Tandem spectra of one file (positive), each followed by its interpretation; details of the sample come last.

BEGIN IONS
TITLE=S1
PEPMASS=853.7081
147.117 11 C11H15+
159.120 13
161.132 20 C12H17+
163.148 33 C12H19+
174.128 8
175.147 24
177.165 24
179.147 8
184.075 8
187.152 16
189.161 21
191.178 20 C14H23+
193.158 8 C13H21O+
201.162 16 C15H21+
203.180 32 C15H23+
205.155 12
217.199 12
221.184 10
227.184 15
229.194 13 C17H25+
233.193 19
245.187 8
247.206 18 C17H27O+
248.207 9
261.230 13
283.245 10
299.233 8
313.245 13
315.263 16
339.267 8 C24H35O+
391.345 8
409.273 10 C27H37O3+
409.347 100 C29H45O+
410.348 19
427.356 68 C29H47O2+
428.360 26
END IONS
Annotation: Best ion formula, uncertain: C58H93O4+. (p = 0.90). tR 6.1 min.

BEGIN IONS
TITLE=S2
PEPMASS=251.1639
79.056 3
91.055 5 C7H7+ (loss of C8H16O3)
105.068 3
107.049 12 C7H7O+ (loss of C8H16O2)
108.046 3
109.061 3
117.069 6 C9H9+ (loss of C6H14O3)
119.049 8 C8H7O+ (loss of C7H16O2)
119.085 7 C9H11+ (loss of C6H12O3)
121.064 3
123.080 6 C8H11O+ (loss of C7H12O2)
129.066 3
135.043 8 C8H7O2+ (loss of C7H16O)
135.079 4
135.116 3
145.064 3
145.102 3
146.068 4
147.045 11
147.080 12 C10H11O+ (loss of C5H12O2)
149.057 3
165.052 6
175.075 62
176.081 9
177.091 14 C11H13O2+ (loss of C4H10O)
178.094 4
179.104 6
189.092 8
191.106 100 C12H15O2+ (loss of C3H8O)
192.110 21
205.121 8 C13H17O2+ (loss of C2H6O)
206.126 3
217.121 3
233.154 13 C15H21O2+ (loss of H2O)
234.158 4
251.162 3 precursor
END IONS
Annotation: Likely formula C15H22O3 ([M+H]+, ion C15H23O3+). (p = 0.85). tR 3.2 min.

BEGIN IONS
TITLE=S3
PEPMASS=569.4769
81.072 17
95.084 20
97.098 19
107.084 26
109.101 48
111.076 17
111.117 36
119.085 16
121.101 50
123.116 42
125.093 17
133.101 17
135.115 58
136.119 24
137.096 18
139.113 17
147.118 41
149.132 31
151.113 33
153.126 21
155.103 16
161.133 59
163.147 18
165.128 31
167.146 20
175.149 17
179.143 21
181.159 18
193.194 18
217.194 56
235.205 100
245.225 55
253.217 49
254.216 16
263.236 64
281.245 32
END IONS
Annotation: By mass alone: 165.128 C11H17O+, 151.113 C10H15O+, 149.132 C11H17+, 147.118 C11H15+, 137.096 C9H13O+, 133.101 C10H13+, 123.116 C9H15+, 121.101 C9H13+, 119.085 C9H11+, 111.117 C8H15+, 109.101 C8H13+. No confident formula. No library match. tR 5.9 min.

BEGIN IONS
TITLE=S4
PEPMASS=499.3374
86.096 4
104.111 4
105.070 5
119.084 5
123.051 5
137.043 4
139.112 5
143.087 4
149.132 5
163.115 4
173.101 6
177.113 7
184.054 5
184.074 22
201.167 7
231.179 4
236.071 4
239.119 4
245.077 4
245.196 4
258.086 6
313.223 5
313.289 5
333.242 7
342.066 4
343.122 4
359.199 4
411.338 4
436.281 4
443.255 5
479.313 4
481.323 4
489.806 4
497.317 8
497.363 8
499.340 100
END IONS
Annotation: By mass alone: 149.132 C11H17+, 139.112 C9H15O+, 105.070 C8H9+, 86.096 C5H12N+. No confident formula. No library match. tR 3.8 min.

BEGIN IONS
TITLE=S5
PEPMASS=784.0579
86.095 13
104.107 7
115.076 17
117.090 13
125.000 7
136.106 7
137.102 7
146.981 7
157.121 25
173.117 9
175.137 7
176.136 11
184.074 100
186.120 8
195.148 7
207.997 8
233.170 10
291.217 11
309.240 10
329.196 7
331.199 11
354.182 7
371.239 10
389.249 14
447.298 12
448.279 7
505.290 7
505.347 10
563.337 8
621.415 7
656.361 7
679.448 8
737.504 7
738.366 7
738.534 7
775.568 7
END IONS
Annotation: By mass alone: 115.076 C6H11O2+, 104.107 C5H14NO+. No confident formula. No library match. tR 7.2 min.

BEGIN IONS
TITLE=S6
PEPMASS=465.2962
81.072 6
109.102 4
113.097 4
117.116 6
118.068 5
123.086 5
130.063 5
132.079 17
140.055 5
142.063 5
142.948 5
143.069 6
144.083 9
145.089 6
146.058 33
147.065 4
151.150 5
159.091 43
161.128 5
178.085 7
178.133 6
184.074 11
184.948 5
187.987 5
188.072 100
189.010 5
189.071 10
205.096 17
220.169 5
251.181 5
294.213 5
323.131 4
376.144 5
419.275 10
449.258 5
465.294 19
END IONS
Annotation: Best ion formula, uncertain: C28H42NaO4+. This ion alone may not settle the call. Much of the strong signal is not assigned to this ion. tR 5.3 min.

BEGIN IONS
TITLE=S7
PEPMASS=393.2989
87.083 5
95.052 4
109.092 5
111.044 11 C6H7O2+
121.086 4 C5H13O3+
123.045 100 C7H7O2+
124.045 7
124.087 4
125.100 5
134.034 5
137.004 5
137.059 7 C8H9O2+
149.023 6 C8H5O3+
149.062 7
151.059 4
153.127 5 C10H17O+
163.076 7 C10H11O2+
191.116 5
207.139 5 C13H19O2+ (loss of C11H22O2)
217.163 3
247.236 4
263.188 4
289.085 4
306.192 4
307.191 3
312.933 5
347.289 3
348.285 3
375.286 17
376.306 4
377.029 4
END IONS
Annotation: Likely formula C24H40O4 ([M+H]+, ion C24H41O4+). (p = 0.80). tR 4.8 min.

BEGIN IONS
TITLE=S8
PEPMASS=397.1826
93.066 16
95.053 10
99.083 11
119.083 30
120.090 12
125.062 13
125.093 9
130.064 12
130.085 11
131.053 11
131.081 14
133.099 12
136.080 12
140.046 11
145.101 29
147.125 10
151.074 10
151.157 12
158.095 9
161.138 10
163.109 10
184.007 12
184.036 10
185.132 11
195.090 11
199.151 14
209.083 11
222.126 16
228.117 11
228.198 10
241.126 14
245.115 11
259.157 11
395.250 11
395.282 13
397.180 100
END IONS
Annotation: Best ion formula, uncertain: C18H30NaO8+. This ion alone may not settle the call. tR 2.7 min.

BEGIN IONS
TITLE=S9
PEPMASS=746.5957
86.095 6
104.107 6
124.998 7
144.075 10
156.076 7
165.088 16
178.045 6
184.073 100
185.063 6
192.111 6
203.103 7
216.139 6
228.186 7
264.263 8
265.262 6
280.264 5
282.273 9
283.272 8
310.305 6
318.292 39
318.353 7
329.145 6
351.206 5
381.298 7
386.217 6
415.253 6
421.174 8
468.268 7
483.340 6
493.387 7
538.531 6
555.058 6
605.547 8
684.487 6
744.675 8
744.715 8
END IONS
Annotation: By mass alone: 104.107 C5H14NO+, 86.095 C5H12N+. No confident formula. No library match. tR 6.2 min.

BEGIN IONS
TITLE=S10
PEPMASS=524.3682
84.084 6
86.097 11 C5H12N+
98.986 7
100.073 7
104.113 5
120.078 6
125.000 5 C2H6O4P+
140.068 9
142.080 5
143.010 5 C2H8O5P+
147.055 7
151.116 6
154.941 8
171.114 5
177.166 11
184.073 100 C5H15NO4P+
185.076 17
186.082 6
192.086 6
210.123 6
211.133 6 C12H19O3+
242.035 6
242.159 7
243.112 6
254.141 5
292.215 6
324.153 6
334.168 6
341.307 9
342.319 9
406.173 8
406.213 6
421.197 8
465.226 5
508.320 6
522.339 9
END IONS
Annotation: Best ion formula, uncertain: C26H55NO7P+. (p = 0.84). tR 4.2 min.

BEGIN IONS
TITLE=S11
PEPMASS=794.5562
325.252 14 C23H33O+
326.254 4
353.247 8 C24H33O2+
371.258 100 C24H35O3+
372.261 21
373.265 3
389.268 54 C24H37O4+
390.272 11
391.273 3
406.294 12 C24H40NO4+
407.297 4
411.250 15
END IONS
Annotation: Likely formula C24H36O4 ([2M+NH4]+, ion C48H76NO8+). This ion alone may not settle the call. (p = 0.81). tR 3.0 min.

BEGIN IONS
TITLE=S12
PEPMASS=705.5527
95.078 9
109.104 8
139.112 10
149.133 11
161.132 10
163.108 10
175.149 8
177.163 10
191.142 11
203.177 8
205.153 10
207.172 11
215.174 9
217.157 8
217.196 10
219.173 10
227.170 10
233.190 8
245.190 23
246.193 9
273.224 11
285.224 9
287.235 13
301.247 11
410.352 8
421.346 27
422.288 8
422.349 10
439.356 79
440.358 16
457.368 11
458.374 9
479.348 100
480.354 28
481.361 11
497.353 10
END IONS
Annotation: By mass alone: 161.132 C12H17+, 149.133 C11H17+, 139.112 C9H15O+. No confident formula. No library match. tR 4.9 min.

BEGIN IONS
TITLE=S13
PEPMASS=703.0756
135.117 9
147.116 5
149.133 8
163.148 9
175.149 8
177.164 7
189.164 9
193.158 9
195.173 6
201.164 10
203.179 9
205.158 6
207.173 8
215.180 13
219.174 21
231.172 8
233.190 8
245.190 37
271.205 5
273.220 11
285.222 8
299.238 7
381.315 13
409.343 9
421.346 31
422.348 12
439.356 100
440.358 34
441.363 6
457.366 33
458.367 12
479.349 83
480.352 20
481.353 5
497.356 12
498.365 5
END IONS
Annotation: By mass alone: 163.148 C12H19+, 149.133 C11H17+, 147.116 C11H15+, 135.117 C10H15+. No confident formula. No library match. tR 4.8 min.

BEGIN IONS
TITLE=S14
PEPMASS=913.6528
135.118 7 C10H15+
149.095 19 C10H13O+
150.098 6
173.136 6
175.148 11 C13H19+
177.165 9
185.131 6 C14H17+
187.151 7
189.132 7
189.160 6
193.157 11 C13H21O+
205.157 7
207.176 8
217.159 24 C15H21O+
231.139 6 C15H19O2+
231.178 6
233.154 9 C15H21O2+
235.133 6 C14H19O3+
313.273 9 C19H37O3+
327.274 6
375.302 7
393.316 27 C28H41O+
411.325 79 C28H43O2+
412.328 23
413.333 8
421.310 26 C29H41O2+
422.314 6
425.342 8 C29H45O2+
439.318 44 C29H43O3+
440.318 13
441.328 6
443.354 11 C29H47O3+
457.330 100 C29H45O4+
458.331 28
459.291 6 C31H39O3+
459.344 6 C29H47O4+
END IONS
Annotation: Best ion formula, uncertain: C58H89O8+. This ion alone may not settle the call. (p = 0.73). tR 3.5 min.

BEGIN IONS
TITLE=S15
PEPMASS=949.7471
107.085 5 C8H11+
109.101 5 C8H13+
111.082 4
135.117 6 C10H15+
149.132 7 C11H17+
175.149 6 C13H19+
177.164 8 C13H21+
189.164 11 C14H21+
191.178 6 C14H23+
193.158 18 C13H21O+
195.174 7 C13H23O+
201.163 7 C15H21+
203.179 8 C15H23+
205.159 7 C14H21O+
207.174 10 C14H23O+
215.179 6 C16H23+
219.175 13 C15H23O+
221.189 6 C15H25O+
233.189 6 C16H25O+
245.190 6 C17H25O+
263.200 13 C17H27O2+
291.229 6
317.247 5 C21H33O2+
381.314 5 C27H41O+
399.324 10 C27H43O2+
409.312 12 C28H41O2+
411.360 5 C29H47O+
421.345 26 C30H45O+
422.349 9
427.355 4 C29H47O2+
439.355 51 C30H47O2+
440.359 16
457.367 100 C30H49O3+
458.369 34
459.374 5
473.324 7 C29H45O5+
END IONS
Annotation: Best ion formula, uncertain: C60H101O8+. (p = 0.75). tR 3.6 min.

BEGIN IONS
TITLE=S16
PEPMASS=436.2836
95.079 8
105.071 17 C8H9+
106.075 8
107.087 5
111.046 5
111.079 7 C7H11O+
112.997 5
121.066 6
121.101 9 C9H13+
123.046 27
131.087 5
132.992 5
135.118 6
137.061 11
143.088 6
144.095 7
147.121 7
165.093 9
177.161 6
216.168 5
217.159 6 C15H21O+
219.124 5
261.176 6
270.122 5
273.223 5
275.185 6
284.157 5
292.913 5
299.190 5
306.984 6
312.157 100 C19H22NO3+ (loss of C9H16)
313.165 13 C19H23NO3+•
419.301 7
419.343 8
420.263 5
421.338 7
END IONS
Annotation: Best ion formula, uncertain: C28H38NO3+. (p = 0.55). tR 4.9 min.

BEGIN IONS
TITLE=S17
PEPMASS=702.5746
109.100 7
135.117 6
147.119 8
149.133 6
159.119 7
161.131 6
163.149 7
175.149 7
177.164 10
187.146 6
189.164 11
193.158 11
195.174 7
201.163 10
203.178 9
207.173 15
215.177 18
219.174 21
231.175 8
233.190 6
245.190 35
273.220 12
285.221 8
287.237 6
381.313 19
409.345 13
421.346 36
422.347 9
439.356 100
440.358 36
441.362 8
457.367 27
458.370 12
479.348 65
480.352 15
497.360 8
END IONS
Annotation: By mass alone: 163.149 C12H19+, 161.131 C12H17+, 135.117 C10H15+, 109.100 C8H13+. No confident formula. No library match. tR 4.8 min.

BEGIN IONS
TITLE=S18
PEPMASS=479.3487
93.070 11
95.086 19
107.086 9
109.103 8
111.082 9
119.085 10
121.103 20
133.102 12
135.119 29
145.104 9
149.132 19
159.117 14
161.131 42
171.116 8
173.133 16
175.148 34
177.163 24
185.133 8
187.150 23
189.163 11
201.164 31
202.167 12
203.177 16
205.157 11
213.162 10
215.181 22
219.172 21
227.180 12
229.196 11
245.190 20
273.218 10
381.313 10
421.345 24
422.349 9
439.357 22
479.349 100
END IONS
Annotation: By mass alone: 173.133 C13H17+, 171.116 C13H15+, 159.117 C12H15+, 149.132 C11H17+, 133.102 C10H13+, 119.085 C9H11+, 107.086 C8H11+, 93.070 C7H9+. No confident formula. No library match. tR 4.8 min.

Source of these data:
Organism or sample type: Mus musculus
Instrument: impact
Material: feces
Genotype: ApoE knockout
Project: ApoE-Knockout Mice Hypoxia Antibiotics
Keywords: Fecal, Mouse, Hypoxia
